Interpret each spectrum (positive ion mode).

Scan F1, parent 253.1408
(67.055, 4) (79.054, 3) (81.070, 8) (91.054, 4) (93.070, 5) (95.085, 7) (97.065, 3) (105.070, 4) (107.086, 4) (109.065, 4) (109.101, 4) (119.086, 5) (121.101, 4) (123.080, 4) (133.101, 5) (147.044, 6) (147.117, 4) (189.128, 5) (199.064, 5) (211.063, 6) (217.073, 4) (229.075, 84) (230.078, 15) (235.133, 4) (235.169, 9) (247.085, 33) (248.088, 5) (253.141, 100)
Tentative composition C12H22NaO4+. This spectrum alone may not be enough to confirm it. Some main peaks are unassigned, so the spectrum may be mixed. Retention 175 s.

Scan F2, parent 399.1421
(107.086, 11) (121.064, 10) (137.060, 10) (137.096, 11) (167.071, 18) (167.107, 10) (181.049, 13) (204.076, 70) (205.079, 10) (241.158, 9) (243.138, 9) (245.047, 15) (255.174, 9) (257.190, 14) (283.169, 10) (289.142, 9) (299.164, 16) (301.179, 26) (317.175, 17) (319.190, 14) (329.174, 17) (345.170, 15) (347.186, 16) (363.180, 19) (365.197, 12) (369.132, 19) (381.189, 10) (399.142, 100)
Tentative composition C20H24NaO7+. Retention 176 s.
Fragment ions: m/z 399.142 precursor | m/z 369.132 C19H22NaO6+ | m/z 243.138 C16H19O2+ | m/z 241.158 C17H21O+ | m/z 204.076 C10H13NaO3+• | m/z 181.049 C9H9O4+ | m/z 167.107 C10H15O2+ | m/z 167.071 C9H11O3+ | m/z 137.096 C9H13O+ | m/z 121.064 C8H9O+ | m/z 107.086 C8H11+

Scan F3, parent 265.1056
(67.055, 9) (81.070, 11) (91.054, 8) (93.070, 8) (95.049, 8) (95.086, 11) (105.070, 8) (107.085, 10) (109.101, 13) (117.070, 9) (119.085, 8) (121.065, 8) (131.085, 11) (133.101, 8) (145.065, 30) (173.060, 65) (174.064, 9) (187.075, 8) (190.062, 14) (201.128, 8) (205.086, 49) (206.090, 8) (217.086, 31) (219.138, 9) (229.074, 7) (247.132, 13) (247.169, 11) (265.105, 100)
Losses from the precursor: C2H4O2 to 205.086. Ranked ion formulas (unconfirmed): C14H17O5+ 0.83. If C14H17O5+: fragment formulas: 217.086 C13H13O3+, 205.086 C12H13O3+, 187.075 C12H11O2+, 173.060 C11H9O2+, 145.065 C10H9O+, 133.101 C10H13+, 131.085 C10H11+, 121.065 C8H9O+, 119.085 C9H11+, 117.070 C9H9+, 109.101 C8H13+, 107.085 C8H11+, 105.070 C8H9+, 95.086 C7H11+, 95.049 C6H7O+, 93.070 C7H9+, 91.054 C7H7+, 81.070 C6H9+, 67.055 C5H7+. Retention 177 s.

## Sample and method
Organism: Mus musculus
MS platform: Q Exactive
Preparation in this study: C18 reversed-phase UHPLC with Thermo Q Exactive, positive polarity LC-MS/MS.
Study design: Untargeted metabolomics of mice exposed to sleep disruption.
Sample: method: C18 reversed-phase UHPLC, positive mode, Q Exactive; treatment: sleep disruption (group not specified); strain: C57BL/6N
Study: ONR MouseStudy
MassIVE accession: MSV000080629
